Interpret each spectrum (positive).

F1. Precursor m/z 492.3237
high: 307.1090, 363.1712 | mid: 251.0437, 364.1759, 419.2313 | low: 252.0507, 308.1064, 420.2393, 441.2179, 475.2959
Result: Tentatively bis(2,4-ditert-butylphenyl) hydrogen phosphate, CC(C)(C)c1ccc(OP(=O)(O)Oc2ccc(C(C)(C)C)cc2C(C)(C)C)c(C(C)(C)C)c1 (C28H43O4P, [M+NH4]+). Likely class: Organic phosphoric acids and derivatives. Estimated probability 0.64. Retention time: 8.2 min.
Peak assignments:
  251.0437 = C12H12O4P+
  307.1090 = C16H20O4P+ loss of C12H27N
  363.1712 = C20H28O4P+ loss of C8H19N
  419.2313 = C24H36O4P+ loss of C4H11N
Chance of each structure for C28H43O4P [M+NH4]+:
  bis(2,4-ditert-butylphenyl) hydrogen phosphate, CC(C)(C)c1ccc(OP(=O)(O)Oc2ccc(C(C)(C)C)cc2C(C)(C)C)c(C(C)(C)C)c1, p=64%
  bis(2,6-ditert-butylphenyl) hydrogen phosphate, CC(C)(C)c1cccc(C(C)(C)C)c1OP(=O)(O)Oc1c(C(C)(C)C)cccc1C(C)(C)C, p=4%
  bis(3,5-ditert-butylphenyl) hydrogen phosphate, CC(C)(C)c1cc(OP(=O)(O)Oc2cc(C(C)(C)C)cc(C(C)(C)C)c2)cc(C(C)(C)C)c1, p=3%
  not listed, p=29%

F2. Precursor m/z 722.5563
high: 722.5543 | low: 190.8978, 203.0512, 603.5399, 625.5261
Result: A weak lead: HexCer 34:1;O2, C40H77NO8, [M+Na]+. Another ion of the same compound would help confirm this. Estimated probability 0.56. Retention time: 10.4 min.
Peak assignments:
  203.0512 = C6H12NaO6+
  722.5543 = C40H77NNaO8+ (precursor)

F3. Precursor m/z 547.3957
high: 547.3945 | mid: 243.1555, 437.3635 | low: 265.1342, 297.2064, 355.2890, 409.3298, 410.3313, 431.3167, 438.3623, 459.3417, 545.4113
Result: Best ion formula, uncertain: C31H56NaO6+. A better scan would help confirm this. Retention time: 10.9 min.

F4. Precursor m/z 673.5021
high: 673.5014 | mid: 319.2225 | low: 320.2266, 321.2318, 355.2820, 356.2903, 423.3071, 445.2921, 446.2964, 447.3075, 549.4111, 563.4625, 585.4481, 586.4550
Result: Best ion formula, uncertain: C39H70NaO7+. Retention time: 11.2 min.
Peak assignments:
  355.2820 = C21H39O4+
  445.2921 = C25H42NaO5+
  673.5014 = C39H70NaO7+ (precursor)

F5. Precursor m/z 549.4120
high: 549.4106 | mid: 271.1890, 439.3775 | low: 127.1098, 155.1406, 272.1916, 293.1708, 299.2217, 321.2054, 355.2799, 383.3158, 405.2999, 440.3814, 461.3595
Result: Best ion formula, uncertain: C31H58NaO6+. Retention time: 11.3 min.
Peak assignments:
  127.1098 = C8H15O+
  271.1890 = C15H27O4+
  439.3775 = C27H51O4+ loss of C4H7NaO2
  549.4106 = C31H58NaO6+ (precursor)

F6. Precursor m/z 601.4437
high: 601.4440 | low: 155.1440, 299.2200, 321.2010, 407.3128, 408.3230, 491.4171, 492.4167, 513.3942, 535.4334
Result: Best ion formula, uncertain: C35H62NaO6+. Retention time: 11.4 min.
Peak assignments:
  299.2200 = C17H31O4+
  321.2010 = C17H30NaO4+
  408.3230 = C25H44O4+•
  491.4171 = C33H56NaO+ loss of C2H6O5
  492.4167 = C31H56O4+•
  535.4334 = C33H59O5+ loss of C2H3NaO
  601.4440 = C35H62NaO6+ (precursor)

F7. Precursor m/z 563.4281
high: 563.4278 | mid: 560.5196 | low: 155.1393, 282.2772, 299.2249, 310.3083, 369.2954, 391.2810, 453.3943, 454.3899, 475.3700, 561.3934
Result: Best ion formula, uncertain: C32H60NaO6+. Retention time: 11.5 min.

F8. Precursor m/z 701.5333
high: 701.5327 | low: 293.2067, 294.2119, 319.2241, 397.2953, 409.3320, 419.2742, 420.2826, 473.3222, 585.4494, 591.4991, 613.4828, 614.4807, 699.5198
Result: Best ion formula, uncertain: C41H74NaO7+. Retention time: 11.7 min.
Peak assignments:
  293.2067 = C16H30NaO3+
  473.3222 = C27H46NaO5+
  614.4807 = C37H67NaO5+•
  701.5327 = C41H74NaO7+ (precursor)

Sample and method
Source given for the study: food metagenome
Acquired on: maXis
Beverage category: milk_cow
Extract: ethanol extraction
Material: whole milk
Method: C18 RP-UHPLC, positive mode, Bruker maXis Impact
Data set: GFOP beverage
